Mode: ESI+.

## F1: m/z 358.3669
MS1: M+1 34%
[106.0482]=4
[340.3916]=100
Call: Ion formula probably C22H48NO2+. A better scan would help confirm this. Much of the strong signal is not assigned to this ion. Eluted at 4690 s. Energy setting: 35.

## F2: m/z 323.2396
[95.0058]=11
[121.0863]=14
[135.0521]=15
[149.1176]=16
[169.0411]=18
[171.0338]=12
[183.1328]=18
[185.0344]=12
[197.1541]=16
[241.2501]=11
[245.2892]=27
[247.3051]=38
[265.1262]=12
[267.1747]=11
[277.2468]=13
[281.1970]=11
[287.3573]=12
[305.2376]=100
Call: By mass alone: 121.0863 C5H13O3+. No formula scored well. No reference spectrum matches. Eluted at 4613 s. Energy setting: 35.

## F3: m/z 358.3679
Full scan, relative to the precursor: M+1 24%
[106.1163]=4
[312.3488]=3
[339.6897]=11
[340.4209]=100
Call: Ion formula probably C22H48NO2+. Much of the strong signal is not assigned to this ion. Eluted at 4865 s. Energy setting: 35.

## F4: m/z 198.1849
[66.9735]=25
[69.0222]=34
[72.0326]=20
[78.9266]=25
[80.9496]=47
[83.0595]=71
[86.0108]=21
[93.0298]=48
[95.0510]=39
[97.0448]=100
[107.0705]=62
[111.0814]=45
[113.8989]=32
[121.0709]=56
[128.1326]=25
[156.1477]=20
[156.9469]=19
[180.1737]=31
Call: Mass differences fit H2O to 180.1737. No formula scored well. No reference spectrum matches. Eluted at 4970 s. Energy setting: 35.

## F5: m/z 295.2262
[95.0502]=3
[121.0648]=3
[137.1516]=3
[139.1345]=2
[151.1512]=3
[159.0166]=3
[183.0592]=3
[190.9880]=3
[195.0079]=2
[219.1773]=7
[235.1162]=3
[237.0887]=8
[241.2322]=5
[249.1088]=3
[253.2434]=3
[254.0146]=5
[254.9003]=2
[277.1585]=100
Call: Ion formula probably C18H31O3+. A better scan would help confirm this. Much of the strong signal is not assigned to this ion. Eluted at 4734 s. Energy setting: 35.

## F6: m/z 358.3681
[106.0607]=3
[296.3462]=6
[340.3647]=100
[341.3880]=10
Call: Ion formula probably C22H48NO2+. Much of the strong signal is not assigned to this ion. Eluted at 4915 s. Energy setting: 35.

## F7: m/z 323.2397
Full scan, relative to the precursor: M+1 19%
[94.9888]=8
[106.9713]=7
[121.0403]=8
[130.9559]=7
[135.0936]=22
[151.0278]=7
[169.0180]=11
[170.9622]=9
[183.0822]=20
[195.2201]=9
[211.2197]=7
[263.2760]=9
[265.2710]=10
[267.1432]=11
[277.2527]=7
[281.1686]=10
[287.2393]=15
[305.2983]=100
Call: No formula scored well. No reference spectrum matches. Eluted at 4678 s. Energy setting: 35.

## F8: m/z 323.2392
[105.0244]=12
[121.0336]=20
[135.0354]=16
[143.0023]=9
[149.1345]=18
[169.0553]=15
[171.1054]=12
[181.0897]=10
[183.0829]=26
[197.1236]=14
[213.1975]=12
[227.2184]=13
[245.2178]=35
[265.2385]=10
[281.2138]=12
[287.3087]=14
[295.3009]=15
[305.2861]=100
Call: No formula scored well. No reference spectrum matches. Eluted at 4909 s. Energy setting: 35.

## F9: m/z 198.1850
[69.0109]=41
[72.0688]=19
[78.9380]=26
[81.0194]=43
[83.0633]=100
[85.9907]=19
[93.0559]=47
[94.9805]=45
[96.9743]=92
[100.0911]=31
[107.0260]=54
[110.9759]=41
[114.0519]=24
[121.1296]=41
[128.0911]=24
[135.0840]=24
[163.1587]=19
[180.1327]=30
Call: Ion formula probably C12H24NO+. Much of the strong signal is not assigned to this ion. Eluted at 4709 s. Energy setting: 35.

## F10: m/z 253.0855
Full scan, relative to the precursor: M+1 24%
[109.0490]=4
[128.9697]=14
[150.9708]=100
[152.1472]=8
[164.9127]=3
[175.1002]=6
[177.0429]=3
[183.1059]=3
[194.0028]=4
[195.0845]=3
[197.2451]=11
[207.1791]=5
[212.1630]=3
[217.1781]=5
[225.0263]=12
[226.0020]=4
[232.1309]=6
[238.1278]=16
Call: Ion formula probably C16H13O3+. A better scan would help confirm this. Much of the strong signal is not assigned to this ion. Eluted at 4661 s. Energy setting: 35.

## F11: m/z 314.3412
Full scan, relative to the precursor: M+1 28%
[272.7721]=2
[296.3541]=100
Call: The ion is C20H44NO+. A better scan would help confirm this. Much of the strong signal is not assigned to this ion. Eluted at 4807 s. Energy setting: 35.

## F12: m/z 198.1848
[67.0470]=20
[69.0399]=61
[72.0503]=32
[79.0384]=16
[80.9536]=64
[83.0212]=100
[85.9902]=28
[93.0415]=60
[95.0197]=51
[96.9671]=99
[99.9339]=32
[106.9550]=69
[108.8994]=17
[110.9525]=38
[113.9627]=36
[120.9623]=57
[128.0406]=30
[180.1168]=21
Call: Ion formula probably C12H24NO+. Much of the strong signal is not assigned to this ion. Eluted at 4643 s. Energy setting: 35.

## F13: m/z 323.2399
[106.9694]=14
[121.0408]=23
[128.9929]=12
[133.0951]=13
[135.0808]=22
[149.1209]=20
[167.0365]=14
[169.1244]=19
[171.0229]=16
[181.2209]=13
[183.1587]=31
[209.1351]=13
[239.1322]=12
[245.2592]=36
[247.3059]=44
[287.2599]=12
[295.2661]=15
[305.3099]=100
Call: By mass alone: 135.0808 C9H11O+. No formula scored well. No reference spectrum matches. Eluted at 4758 s. Energy setting: 35.

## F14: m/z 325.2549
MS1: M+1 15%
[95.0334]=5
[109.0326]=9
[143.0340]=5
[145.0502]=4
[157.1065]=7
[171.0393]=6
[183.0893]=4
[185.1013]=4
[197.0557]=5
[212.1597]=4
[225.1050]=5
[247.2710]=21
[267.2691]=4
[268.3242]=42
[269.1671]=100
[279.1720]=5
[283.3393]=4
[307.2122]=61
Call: No formula scored well. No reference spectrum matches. Eluted at 4596 s. Energy setting: 35.

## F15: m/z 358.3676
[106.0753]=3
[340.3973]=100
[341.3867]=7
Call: Ion formula probably C22H48NO2+. Much of the strong signal is not assigned to this ion. Eluted at 4605 s. Energy setting: 35.

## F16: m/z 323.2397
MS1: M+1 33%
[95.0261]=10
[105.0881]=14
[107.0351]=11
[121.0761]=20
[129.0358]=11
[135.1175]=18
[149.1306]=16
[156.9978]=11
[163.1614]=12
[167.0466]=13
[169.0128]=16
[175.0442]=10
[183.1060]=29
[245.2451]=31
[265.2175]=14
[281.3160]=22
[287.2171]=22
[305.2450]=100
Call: By mass alone: 135.1175 C10H15+, 121.0761 C7H9N2+, 107.0351 C4H3N4+. No formula scored well. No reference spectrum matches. Eluted at 4957 s. Energy setting: 35.

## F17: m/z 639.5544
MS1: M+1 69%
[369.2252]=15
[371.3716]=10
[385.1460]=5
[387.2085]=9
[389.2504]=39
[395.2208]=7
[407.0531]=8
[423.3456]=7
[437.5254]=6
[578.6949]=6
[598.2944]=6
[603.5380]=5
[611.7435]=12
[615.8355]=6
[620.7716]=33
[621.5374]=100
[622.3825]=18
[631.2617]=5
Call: Ion formula probably C39H75O6+. Much of the strong signal is not assigned to this ion. Eluted at 4962 s. Energy setting: 35.

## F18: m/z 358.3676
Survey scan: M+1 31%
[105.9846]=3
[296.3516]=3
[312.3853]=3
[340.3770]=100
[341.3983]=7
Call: Ion formula probably C22H48NO2+. Much of the strong signal is not assigned to this ion. Eluted at 4657 s. Energy setting: 35.

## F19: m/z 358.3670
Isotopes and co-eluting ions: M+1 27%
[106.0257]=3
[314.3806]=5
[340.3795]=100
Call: Ion formula probably C22H48NO2+. A better scan would help confirm this. Much of the strong signal is not assigned to this ion. Eluted at 4999 s. Energy setting: 35.

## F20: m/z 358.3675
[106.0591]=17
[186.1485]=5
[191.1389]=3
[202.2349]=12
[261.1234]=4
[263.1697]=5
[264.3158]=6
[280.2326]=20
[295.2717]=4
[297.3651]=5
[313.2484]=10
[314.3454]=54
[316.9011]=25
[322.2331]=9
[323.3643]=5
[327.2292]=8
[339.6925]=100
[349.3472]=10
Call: The ion is C22H48NO2+. A better scan would help confirm this. Much of the strong signal is not assigned to this ion. Eluted at 4762 s. Energy setting: 35.

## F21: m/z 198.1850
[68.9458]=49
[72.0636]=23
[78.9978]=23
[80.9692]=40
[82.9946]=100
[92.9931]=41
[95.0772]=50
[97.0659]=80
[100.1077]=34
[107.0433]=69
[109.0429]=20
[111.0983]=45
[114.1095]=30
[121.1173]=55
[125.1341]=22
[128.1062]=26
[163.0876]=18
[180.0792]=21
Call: Ion formula probably C12H24NO+. Much of the strong signal is not assigned to this ion. Eluted at 4740 s. Energy setting: 35.

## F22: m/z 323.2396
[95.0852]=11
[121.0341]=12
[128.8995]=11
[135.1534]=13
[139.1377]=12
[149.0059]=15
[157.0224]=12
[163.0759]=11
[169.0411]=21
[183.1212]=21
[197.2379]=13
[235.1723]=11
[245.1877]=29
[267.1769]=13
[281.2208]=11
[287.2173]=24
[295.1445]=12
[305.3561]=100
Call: Mass differences fit C4H8 to 267.1769. By mass alone: 95.0852 C7H11+. No formula scored well. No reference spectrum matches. Eluted at 4833 s. Energy setting: 35.

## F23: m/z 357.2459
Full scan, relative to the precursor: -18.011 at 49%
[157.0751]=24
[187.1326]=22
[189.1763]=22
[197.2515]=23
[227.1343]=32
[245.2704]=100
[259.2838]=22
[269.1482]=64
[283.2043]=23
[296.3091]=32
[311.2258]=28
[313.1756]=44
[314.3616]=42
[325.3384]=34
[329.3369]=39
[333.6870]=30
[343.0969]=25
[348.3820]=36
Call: No formula scored well. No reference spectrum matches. Eluted at 4742 s. Energy setting: 35.

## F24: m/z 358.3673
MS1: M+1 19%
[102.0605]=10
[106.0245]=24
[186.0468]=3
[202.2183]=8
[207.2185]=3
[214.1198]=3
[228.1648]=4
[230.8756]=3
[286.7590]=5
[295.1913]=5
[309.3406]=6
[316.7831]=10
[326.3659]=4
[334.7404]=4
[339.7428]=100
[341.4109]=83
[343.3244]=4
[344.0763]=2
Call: Ion formula probably C22H48NO2+. Much of the strong signal is not assigned to this ion. Eluted at 4815 s. Energy setting: 35.

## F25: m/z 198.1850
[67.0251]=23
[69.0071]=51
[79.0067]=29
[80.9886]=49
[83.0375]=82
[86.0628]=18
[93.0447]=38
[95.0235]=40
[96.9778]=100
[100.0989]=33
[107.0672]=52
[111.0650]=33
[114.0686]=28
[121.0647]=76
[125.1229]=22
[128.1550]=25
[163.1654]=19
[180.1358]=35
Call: Ion formula probably C12H24NO+. Much of the strong signal is not assigned to this ion. Eluted at 4804 s. Energy setting: 35.

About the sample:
MS platform: LTQ-FT (Thermo Fisher Scientific)
Run details: blank or medium control
Project: LC-MS analysis of parsley
